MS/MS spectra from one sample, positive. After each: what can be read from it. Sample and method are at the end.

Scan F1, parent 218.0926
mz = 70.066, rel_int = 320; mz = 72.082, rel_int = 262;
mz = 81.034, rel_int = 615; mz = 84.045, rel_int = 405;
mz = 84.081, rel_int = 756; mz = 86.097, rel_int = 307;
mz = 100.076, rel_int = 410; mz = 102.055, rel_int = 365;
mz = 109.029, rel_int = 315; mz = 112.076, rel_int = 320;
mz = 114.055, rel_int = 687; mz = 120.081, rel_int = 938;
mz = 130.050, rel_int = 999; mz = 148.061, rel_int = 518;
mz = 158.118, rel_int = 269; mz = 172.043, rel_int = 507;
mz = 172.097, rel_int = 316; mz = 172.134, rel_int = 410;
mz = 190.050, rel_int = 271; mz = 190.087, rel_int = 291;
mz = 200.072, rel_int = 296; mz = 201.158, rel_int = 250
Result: Best ion formula, uncertain: C11H12N3O2+. Another ion of the same compound would help confirm this. tR 0.8 min.

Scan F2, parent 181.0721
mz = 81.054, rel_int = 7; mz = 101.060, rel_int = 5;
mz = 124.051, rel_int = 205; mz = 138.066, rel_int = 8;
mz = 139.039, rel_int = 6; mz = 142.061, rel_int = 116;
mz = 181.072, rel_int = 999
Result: [M+H]+ of C7H8N4O2, probably Theophylline, Cn1c(=O)c2[nH]cnc2n(C)c1=O. Likely class: Imidazopyrimidines. Confidence 0.75. tR 0.8 min.
Peak formulas, by exact mass: 181.072: C7H9N4O2+ precursor | 142.061: C5H8N3O2+ (C2HN lost) | 124.051: C5H6N3O+ (C2H3NO lost)
Possible structures for C7H8N4O2 [M+H]+ (probability): Theophylline, Cn1c(=O)c2[nH]cnc2n(C)c1=O: 0.75 | Paraxanthine, Cn1c(O)nc2ncn(C)c2c1=O: 0.09 | 1,9-dimethyl-3H-purine-2,6-dione, Cn1c(=O)[nH]c2c(ncn2C)c1=O: 0.04 | something else: 0.12

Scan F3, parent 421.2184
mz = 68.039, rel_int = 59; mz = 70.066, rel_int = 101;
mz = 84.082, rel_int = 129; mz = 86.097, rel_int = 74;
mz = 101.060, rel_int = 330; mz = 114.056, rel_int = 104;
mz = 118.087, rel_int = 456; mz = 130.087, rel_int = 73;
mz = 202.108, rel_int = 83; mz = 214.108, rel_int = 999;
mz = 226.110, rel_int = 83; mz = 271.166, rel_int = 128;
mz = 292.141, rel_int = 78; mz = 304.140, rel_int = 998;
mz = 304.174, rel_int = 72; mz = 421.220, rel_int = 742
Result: Candidate ion formulas, none certain: C18H33N2O9+ (78% of fragment height). If C18H33N2O9+: fragment formulas: 304.140 C13H22NO7+, 292.141 C12H22NO7+, 271.166 C13H23N2O4+, 214.108 C10H16NO4+, 202.108 C9H16NO4+, 130.087 C6H12NO2+, 118.087 C5H12NO2+, 114.056 C5H8NO2+, 101.060 C5H9O2+, 86.097 C5H12N+, 84.082 C5H10N+, 70.066 C4H8N+. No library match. tR 0.8 min.

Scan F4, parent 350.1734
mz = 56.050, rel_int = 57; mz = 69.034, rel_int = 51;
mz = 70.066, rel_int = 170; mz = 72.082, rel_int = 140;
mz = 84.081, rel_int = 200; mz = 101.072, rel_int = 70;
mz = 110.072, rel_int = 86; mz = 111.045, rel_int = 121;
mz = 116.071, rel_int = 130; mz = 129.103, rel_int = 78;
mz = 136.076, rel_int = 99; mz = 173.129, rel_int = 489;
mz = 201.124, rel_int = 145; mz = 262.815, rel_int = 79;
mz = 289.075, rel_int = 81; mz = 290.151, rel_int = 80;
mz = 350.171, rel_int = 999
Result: Small ions: 173.129 C8H17N2O2+, 136.076 C8H10NO+, 129.103 C6H13N2O+, 116.071 C5H10NO2+, 111.045 C6H7O2+, 110.072 C5H8N3+, 101.072 C4H9N2O+, 84.081 C5H10N+, 72.082 C4H10N+, 70.066 C4H8N+, 69.034 C4H5O+, 56.050 C3H6N+. No formula scored well. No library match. tR 0.8 min.

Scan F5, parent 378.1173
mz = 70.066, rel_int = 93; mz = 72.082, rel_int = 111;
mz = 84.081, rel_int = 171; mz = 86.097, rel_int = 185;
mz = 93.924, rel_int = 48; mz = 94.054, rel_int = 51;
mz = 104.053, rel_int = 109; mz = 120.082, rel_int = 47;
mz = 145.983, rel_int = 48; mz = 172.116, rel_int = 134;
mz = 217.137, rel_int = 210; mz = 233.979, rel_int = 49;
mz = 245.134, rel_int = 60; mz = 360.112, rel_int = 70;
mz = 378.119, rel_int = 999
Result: Small ions: 120.082 C8H10N+, 86.097 C5H12N+, 84.081 C5H10N+, 72.082 C4H10N+, 70.066 C4H8N+. No formula scored well. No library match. tR 1.0 min.

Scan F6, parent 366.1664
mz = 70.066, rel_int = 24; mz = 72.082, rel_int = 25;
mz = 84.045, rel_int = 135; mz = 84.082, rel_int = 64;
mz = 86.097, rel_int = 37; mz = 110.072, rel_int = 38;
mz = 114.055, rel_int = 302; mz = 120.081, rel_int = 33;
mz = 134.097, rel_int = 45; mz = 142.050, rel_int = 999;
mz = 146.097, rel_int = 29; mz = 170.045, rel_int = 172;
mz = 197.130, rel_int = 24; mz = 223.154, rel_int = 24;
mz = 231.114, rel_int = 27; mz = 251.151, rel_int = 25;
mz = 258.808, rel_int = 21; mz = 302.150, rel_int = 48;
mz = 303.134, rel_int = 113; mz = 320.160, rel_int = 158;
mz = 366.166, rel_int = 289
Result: C17H24N3O6+; most likely C17H23N3O6 as [M+H]+. No structure assigned. A better scan would help confirm this. Confidence 0.71. tR 1.0 min.
Peak formulas, by exact mass: 366.166: C17H24N3O6+ precursor | 170.045: C7H8NO4+ (C10H16N2O2 lost) | 142.050: C6H8NO3+ | 134.097: C9H12N+ | 114.055: C5H8NO2+ | 84.082: C5H10N+ | 84.045: C4H6NO+

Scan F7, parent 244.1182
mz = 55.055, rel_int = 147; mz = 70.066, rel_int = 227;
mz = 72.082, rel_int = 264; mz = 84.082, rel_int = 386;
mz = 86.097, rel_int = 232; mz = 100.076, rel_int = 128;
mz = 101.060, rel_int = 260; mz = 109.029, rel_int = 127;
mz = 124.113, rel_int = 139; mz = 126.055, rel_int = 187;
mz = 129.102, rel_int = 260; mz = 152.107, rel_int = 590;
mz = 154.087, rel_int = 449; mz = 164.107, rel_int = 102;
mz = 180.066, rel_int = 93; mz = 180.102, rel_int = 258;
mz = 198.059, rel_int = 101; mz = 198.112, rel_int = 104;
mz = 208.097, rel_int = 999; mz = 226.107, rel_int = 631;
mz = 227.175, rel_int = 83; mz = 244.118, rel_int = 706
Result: C11H18NO5+; most likely C11H17NO5 as [M+H]+. No structure assigned. Confidence 0.78. tR 0.8 min.
Peak formulas, by exact mass: 244.118: C11H18NO5+ precursor | 208.097: C11H14NO3+ (2 H2O lost) | 198.112: C10H16NO3+ (CH2O2 lost) | 180.102: C10H14NO2+ (CH2O2 + H2O lost) | 180.066: C9H10NO3+ (C2H8O2 lost) | 164.107: C10H14NO+ (CH4O4 lost) | 154.087: C8H12NO2+ (C3H6O3 lost) | 152.107: C9H14NO+ (C2H4O4 lost) | 126.055: C6H8NO2+ (C5H10O3 lost) | 124.113: C8H14N+ (C3H4O5 lost) | 109.029: C6H5O2+ (C5H13NO3 lost) | 101.060: C5H9O2+ (C6H9NO3 lost) | 100.076: C5H10NO+ (C6H8O4 lost) | 86.097: C5H12N+ (C6H6O5 lost) | 84.082: C5H10N+ (C6H8O5 lost) | 72.082: C4H10N+ (C7H8O5 lost) | 70.066: C4H8N+ (C7H10O5 lost) | 55.055: C4H7+ (C7H11NO5 lost)
Possible structures for C11H17NO5 [M+H]+ (probability): CC(C)C(NC(=O)CC=CCC(=O)O)C(=O)O (in silico): 0.13 | CC(C(=O)O)=C(C)C(=O)NC(C(=O)O)C(C)C: 0.06 | something else: 0.81

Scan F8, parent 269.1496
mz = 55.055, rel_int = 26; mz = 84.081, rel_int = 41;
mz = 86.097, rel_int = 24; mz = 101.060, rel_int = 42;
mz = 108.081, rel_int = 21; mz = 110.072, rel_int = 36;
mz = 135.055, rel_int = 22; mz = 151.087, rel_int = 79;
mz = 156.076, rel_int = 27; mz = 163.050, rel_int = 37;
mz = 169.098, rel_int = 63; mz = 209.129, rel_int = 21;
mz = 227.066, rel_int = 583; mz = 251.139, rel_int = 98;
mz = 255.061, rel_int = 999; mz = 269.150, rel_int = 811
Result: Best ion formula, uncertain: C13H21N2O4+. Another ion of the same compound would help confirm this. Much of the strong signal is not assigned to this ion. tR 1.0 min.

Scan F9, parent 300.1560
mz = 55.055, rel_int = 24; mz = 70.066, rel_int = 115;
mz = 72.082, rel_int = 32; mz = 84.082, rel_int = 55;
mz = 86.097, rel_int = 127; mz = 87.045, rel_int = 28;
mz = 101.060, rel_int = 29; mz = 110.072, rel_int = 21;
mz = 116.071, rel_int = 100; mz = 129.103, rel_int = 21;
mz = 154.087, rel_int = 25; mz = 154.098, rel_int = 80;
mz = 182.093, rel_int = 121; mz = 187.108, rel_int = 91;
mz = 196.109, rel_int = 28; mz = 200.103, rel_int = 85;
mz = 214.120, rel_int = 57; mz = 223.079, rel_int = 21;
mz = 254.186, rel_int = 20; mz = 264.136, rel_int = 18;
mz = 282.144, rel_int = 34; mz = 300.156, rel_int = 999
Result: Best ion formula, uncertain: C13H22N3O5+. A better scan would help confirm this. Confidence 0.68. tR 0.7 min.
Peak formulas, by exact mass: 300.156: C13H22N3O5+ precursor | 264.136: C13H18N3O3+ (2 H2O lost) | 214.120: C9H16N3O3+ (C4H6O2 lost) | 196.109: C9H14N3O2+ (C4H8O3 lost) | 187.108: C8H15N2O3+ (C5H7NO2 lost) | 182.093: C8H12N3O2+ (C5H10O3 lost) | 154.098: C7H12N3O+ (C6H10O4 lost) | 154.087: C8H12NO2+ (C5H10N2O3 lost) | 129.103: C6H13N2O+ (C7H9NO4 lost) | 116.071: C5H10NO2+ (C8H12N2O3 lost) | 110.072: C5H8N3+ (C8H14O5 lost) | 101.060: C5H9O2+ (C8H13N3O3 lost) | 87.045: C4H7O2+ | 86.097: C5H12N+ | 84.082: C5H10N+ | 72.082: C4H10N+ | 70.066: C4H8N+ | 55.055: C4H7+

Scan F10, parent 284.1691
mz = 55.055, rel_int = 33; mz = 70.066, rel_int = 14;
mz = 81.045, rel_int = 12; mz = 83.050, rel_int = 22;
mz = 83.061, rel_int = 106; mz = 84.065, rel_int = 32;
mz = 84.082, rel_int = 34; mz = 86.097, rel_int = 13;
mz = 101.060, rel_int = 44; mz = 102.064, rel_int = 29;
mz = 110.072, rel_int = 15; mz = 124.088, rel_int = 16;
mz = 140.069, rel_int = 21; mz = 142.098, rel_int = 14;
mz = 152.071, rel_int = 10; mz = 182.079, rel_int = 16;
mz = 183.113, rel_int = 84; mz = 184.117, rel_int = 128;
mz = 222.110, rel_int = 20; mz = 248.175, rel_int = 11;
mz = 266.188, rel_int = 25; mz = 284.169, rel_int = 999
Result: Small ions: 142.098 C6H12N3O+, 101.060 C5H9O2+, 86.097 C5H12N+, 84.082 C5H10N+, 83.061 C4H7N2+, 83.050 C5H7O+, 81.045 C4H5N2+. No formula scored well. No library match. tR 0.8 min.

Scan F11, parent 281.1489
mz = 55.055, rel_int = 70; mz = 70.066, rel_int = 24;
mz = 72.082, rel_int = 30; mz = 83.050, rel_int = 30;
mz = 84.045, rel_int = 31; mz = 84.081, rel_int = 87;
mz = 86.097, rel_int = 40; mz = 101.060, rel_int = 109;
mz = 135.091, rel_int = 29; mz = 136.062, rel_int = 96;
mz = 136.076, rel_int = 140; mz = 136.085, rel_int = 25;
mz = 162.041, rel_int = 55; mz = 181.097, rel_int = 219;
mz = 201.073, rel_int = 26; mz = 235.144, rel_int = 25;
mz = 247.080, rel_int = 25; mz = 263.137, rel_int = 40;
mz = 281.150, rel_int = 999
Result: Neutral losses: CH2O2 to 235.144, C6H10O4 to 135.091. Small ions: 136.076 C8H10NO+, 136.062 C5H6N5+, 101.060 C5H9O2+, 86.097 C5H12N+, 84.081 C5H10N+, 84.045 C4H6NO+, 83.050 C5H7O+, 72.082 C4H10N+, 70.066 C4H8N+. No formula scored well. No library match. tR 0.8 min.

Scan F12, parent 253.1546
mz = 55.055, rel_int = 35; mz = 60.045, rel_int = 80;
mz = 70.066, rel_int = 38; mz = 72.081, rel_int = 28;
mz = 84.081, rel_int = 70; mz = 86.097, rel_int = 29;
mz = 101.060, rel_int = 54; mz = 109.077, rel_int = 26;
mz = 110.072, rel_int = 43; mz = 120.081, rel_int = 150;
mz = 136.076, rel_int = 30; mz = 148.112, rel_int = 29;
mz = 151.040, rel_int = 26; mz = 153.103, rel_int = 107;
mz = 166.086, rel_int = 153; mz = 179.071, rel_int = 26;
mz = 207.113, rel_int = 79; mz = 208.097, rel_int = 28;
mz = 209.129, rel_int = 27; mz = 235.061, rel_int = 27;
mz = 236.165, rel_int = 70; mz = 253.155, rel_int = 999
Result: Best ion formula, uncertain: C13H21N2O3+. This spectrum alone may not be enough to confirm it. Confidence 0.76. tR 0.7 min.
Peak formulas, by exact mass: 253.155: C13H21N2O3+ precursor | 209.129: C11H17N2O2+ (C2H4O lost) | 208.097: C11H14NO3+ (C2H7N lost) | 179.071: C10H11O3+ (C3H10N2 lost) | 166.086: C9H12NO2+ (C4H9NO lost) | 153.103: C8H13N2O+ (C5H8O2 lost) | 151.040: C8H7O3+ (C5H14N2 lost) | 148.112: C10H14N+ (C3H7NO3 lost) | 136.076: C8H10NO+ (C5H11NO2 lost) | 120.081: C8H10N+ (C5H11NO3 lost) | 109.077: C6H9N2+ (C7H12O3 lost) | 101.060: C5H9O2+ (C8H12N2O lost) | 86.097: C5H12N+ (C8H9NO3 lost) | 84.081: C5H10N+ (C8H11NO3 lost) | 72.081: C4H10N+ (C9H11NO3 lost) | 70.066: C4H8N+ (C9H13NO3 lost) | 60.045: C2H6NO+ (C11H15NO2 lost) | 55.055: C4H7+ (C9H14N2O3 lost)

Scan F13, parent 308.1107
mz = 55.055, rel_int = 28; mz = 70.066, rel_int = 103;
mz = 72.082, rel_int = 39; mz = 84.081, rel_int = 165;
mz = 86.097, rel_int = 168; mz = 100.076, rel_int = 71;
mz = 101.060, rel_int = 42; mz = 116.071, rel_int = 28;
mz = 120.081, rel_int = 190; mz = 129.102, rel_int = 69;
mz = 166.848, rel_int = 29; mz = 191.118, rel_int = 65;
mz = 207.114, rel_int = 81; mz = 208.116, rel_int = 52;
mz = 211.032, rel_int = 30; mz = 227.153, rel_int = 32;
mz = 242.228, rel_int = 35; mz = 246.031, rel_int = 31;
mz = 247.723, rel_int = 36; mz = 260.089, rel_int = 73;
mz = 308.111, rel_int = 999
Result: Best ion formula, uncertain: C13H19NNaO6+. Another ion of the same compound would help confirm this. Confidence 0.71. tR 0.9 min.
Peak formulas, by exact mass: 308.111: C13H19NNaO6+ precursor | 120.081: C8H10N+ (C5H9NaO6 lost) | 116.071: C5H10NO2+ (C8H9NaO4 lost) | 101.060: C5H9O2+ | 100.076: C5H10NO+ | 86.097: C5H12N+ | 84.081: C5H10N+ | 72.082: C4H10N+ | 70.066: C4H8N+ | 55.055: C4H7+

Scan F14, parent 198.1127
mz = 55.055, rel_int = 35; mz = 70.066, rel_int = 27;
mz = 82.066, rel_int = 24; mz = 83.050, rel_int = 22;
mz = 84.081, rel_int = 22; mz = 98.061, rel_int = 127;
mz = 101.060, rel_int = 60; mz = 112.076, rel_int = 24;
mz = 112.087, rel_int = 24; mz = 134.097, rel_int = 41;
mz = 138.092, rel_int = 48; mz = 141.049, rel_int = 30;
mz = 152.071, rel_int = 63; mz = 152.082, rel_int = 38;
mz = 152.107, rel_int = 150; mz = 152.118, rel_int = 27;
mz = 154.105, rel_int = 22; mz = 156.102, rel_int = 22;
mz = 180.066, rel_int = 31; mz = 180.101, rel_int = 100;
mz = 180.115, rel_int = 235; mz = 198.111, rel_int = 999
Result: Neutral losses: CH2O2 to 152.107, C2H6O to 152.071, C2H4O2 to 138.092, CH2O2 + H2O to 134.097. Small ions: 156.102 C8H14NO2+, 152.118 C8H14N3+, 152.107 C9H14NO+, 152.082 C7H10N3O+, 152.071 C8H10NO2+, 138.092 C8H12NO+, 134.097 C9H12N+, 112.076 C6H10NO+, 101.060 C5H9O2+, 98.061 C5H8NO+, 84.081 C5H10N+, 83.050 C5H7O+, 82.066 C5H8N+, 70.066 C4H8N+. No formula scored well. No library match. tR 1.0 min.

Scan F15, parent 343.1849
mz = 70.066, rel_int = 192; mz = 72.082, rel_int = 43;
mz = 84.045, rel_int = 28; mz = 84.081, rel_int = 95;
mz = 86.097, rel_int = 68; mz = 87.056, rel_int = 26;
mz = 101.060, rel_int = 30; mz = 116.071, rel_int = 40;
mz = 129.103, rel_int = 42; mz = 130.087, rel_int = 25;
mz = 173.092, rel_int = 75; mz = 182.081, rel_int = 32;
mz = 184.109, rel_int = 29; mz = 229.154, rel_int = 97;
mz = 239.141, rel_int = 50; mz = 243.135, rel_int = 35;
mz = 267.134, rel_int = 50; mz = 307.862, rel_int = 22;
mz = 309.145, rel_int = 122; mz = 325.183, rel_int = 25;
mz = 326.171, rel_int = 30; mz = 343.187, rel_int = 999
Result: Small ions: 173.092 C7H13N2O3+, 130.087 C6H12NO2+, 129.103 C6H13N2O+, 116.071 C5H10NO2+, 101.060 C5H9O2+, 87.056 C3H7N2O+, 86.097 C5H12N+, 84.081 C5H10N+, 84.045 C4H6NO+, 72.082 C4H10N+, 70.066 C4H8N+. No formula scored well. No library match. tR 0.9 min.

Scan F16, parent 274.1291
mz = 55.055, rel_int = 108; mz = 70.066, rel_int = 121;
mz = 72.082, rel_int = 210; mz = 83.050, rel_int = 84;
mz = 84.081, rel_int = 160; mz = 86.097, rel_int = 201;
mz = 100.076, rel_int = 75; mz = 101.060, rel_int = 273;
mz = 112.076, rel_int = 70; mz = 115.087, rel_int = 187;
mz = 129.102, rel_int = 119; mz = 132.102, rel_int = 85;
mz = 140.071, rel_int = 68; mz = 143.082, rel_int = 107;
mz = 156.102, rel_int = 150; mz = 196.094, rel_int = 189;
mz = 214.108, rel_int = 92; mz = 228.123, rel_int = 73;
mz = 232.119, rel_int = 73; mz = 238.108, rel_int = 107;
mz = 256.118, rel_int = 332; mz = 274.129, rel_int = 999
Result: Best ion formula, uncertain: C12H20NO6+. Confidence 0.81. tR 0.8 min.
Peak formulas, by exact mass: 274.129: C12H20NO6+ precursor | 256.118: C12H18NO5+ (H2O lost) | 238.108: C12H16NO4+ (2 H2O lost) | 232.119: C10H18NO5+ (C2H2O lost) | 228.123: C11H18NO4+ (CH2O2 lost) | 214.108: C10H16NO4+ (C2H4O2 lost) | 156.102: C8H14NO2+ (C4H6O4 lost) | 140.071: C7H10NO2+ (C5H10O4 lost) | 132.102: C6H14NO2+ (C6H6O4 lost) | 112.076: C6H10NO+ (C6H10O5 lost) | 101.060: C5H9O2+ (C7H11NO4 lost) | 100.076: C5H10NO+ (C7H10O5 lost) | 86.097: C5H12N+ (C7H8O6 lost) | 84.081: C5H10N+ (C7H10O6 lost) | 83.050: C5H7O+ (C7H13NO5 lost) | 72.082: C4H10N+ | 70.066: C4H8N+ | 55.055: C4H7+

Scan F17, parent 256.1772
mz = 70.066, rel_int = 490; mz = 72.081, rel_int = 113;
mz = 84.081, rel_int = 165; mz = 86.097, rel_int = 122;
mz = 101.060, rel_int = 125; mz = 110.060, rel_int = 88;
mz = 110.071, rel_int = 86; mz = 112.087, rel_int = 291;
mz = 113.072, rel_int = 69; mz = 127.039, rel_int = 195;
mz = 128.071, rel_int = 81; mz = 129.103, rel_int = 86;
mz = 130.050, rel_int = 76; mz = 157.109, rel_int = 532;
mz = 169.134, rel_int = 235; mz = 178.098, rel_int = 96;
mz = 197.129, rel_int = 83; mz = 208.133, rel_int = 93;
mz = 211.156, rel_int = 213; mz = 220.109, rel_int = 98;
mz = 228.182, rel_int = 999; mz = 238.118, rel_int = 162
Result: Best ion formula, uncertain: C11H22N5O2+. Confidence 0.66. tR 0.7 min.
Peak formulas, by exact mass: 228.182: C10H22N5O+ (CO lost) | 211.156: C10H19N4O+ (CH3NO lost) | 197.129: C10H17N2O2+ (CH5N3 lost) | 178.098: C9H12N3O+ (C2H10N2O lost) | 169.134: C9H17N2O+ (C2H5N3O lost) | 157.109: C6H13N4O+ (C5H9NO lost) | 129.103: C6H13N2O+ (C5H9N3O lost) | 128.071: C6H10NO2+ (C5H12N4 lost) | 113.072: C5H9N2O+ (C6H13N3O lost) | 112.087: C5H10N3+ (C6H12N2O2 lost) | 110.071: C5H8N3+ (C6H14N2O2 lost) | 110.060: C6H8NO+ (C5H14N4O lost) | 101.060: C5H9O2+ (C6H13N5 lost) | 86.097: C5H12N+ (C6H10N4O2 lost) | 84.081: C5H10N+ (C6H12N4O2 lost) | 72.081: C4H10N+ (C7H12N4O2 lost) | 70.066: C4H8N+ (C7H14N4O2 lost)

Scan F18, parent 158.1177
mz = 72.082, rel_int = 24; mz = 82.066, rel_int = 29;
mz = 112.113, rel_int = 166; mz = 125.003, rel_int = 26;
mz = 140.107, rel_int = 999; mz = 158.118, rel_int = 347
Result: Ion formula C8H16NO2+; adduct and structure open. Likely class: Carboxylic acids and derivatives. A better scan would help confirm this. Confidence 0.95. tR 0.9 min.
Peak formulas, by exact mass: 158.118: C8H16NO2+ precursor | 140.107: C8H14NO+ (H2O lost) | 112.113: C7H14N+ (CH2O2 lost)
Possible structures for C8H15NO2 [M+H]+ (probability): 2-aminooct-5-enoic acid, CCC=CCCC(N)C(=O)O: 0.25 | 5-propylpyrrolidine-2-carboxylic acid, CCCC1CCC(C(=O)O)N1: 0.04 | something else: 0.71

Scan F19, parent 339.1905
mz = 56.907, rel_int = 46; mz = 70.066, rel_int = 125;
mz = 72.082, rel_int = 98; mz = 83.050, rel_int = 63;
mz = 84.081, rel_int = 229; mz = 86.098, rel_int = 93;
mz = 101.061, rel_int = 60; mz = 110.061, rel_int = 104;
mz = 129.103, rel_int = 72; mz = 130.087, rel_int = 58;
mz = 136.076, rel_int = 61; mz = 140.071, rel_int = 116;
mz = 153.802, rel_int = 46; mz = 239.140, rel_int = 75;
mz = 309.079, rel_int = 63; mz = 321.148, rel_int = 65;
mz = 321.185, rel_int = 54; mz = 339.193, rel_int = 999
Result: Small ions: 140.071 C7H10NO2+, 136.076 C8H10NO+, 130.087 C6H12NO2+, 129.103 C6H13N2O+, 110.061 C6H8NO+, 101.061 C5H9O2+, 84.081 C5H10N+, 72.082 C4H10N+. No formula scored well. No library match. tR 0.9 min.

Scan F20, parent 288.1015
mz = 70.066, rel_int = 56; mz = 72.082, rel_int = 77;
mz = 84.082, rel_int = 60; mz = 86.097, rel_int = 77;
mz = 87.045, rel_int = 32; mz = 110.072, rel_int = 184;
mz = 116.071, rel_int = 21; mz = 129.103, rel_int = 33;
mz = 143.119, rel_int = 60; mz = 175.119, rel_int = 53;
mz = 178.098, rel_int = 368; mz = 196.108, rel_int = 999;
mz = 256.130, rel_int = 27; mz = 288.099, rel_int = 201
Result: Candidate ion formulas, none certain: C11H18N3O4S+ (79% of fragment height). If right, neutral C11H17N3O4S, [M+H]+. If C11H18N3O4S+: peaks explained: 196.108 C9H14N3O2+, 178.098 C9H12N3O+, 143.119 C7H15N2O+, 110.072 C5H8N3+, 86.097 C5H12N+, 84.082 C5H10N+, 72.082 C4H10N+, 70.066 C4H8N+. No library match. tR 0.7 min.

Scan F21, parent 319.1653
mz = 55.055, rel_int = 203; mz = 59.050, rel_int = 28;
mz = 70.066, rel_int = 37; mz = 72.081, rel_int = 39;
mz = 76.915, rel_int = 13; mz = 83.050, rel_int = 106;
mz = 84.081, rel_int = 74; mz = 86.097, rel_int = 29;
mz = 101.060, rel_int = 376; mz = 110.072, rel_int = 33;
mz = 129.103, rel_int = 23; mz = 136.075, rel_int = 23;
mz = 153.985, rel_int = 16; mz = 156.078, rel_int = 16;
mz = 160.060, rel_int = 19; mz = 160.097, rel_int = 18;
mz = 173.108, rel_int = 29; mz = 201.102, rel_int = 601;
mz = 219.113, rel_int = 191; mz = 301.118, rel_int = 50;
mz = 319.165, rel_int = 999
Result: Best ion formula, uncertain: C17H23N2O4+. This spectrum alone may not be enough to confirm it. Confidence 0.59. tR 1.0 min.
Peak formulas, by exact mass: 319.165: C17H23N2O4+ precursor | 219.113: C12H15N2O2+ (C5H8O2 lost) | 201.102: C12H13N2O+ (C5H10O3 lost) | 173.108: C11H13N2+ (C6H10O4 lost) | 101.060: C5H9O2+ | 86.097: C5H12N+ | 84.081: C5H10N+ | 83.050: C5H7O+ | 72.081: C4H10N+ | 70.066: C4H8N+ | 59.050: C3H7O+ | 55.055: C4H7+

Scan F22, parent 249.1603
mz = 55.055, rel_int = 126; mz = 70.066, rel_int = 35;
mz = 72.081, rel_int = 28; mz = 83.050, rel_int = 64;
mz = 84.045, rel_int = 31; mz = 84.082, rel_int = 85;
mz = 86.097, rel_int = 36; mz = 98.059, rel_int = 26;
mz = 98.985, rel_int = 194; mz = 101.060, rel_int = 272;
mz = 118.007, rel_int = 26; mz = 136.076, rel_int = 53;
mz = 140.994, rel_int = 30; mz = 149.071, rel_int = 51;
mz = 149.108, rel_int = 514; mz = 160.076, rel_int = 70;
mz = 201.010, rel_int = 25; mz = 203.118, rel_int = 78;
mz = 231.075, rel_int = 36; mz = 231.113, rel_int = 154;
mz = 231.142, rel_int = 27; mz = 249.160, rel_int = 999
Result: Neutral losses: C2H6O to 203.118. Small ions: 149.108 C9H13N2+, 136.076 C8H10NO+, 101.060 C5H9O2+, 86.097 C5H12N+, 84.082 C5H10N+, 84.045 C4H6NO+, 83.050 C5H7O+, 72.081 C4H10N+, 70.066 C4H8N+. No formula scored well. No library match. tR 0.8 min.

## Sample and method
Sample origin: Homo sapiens
Mass spectrometer: Q Exactive
Study design: Pilot study of an anti-inflammatory diet in patients with active rheumatoid arthritis. Plasma and fecal samples were collected from each patient at three time points (T1, T2, T3) during the diet. Food items and blanks were also run.
Sample: extract: methanol-water (1:1); clinical group: rheumatoid arthritis; material: feces; method: C18 reverse phase, ESI positive, Q Exactive; treatment: anti-inflammatory diet; time: visit T1
Dataset: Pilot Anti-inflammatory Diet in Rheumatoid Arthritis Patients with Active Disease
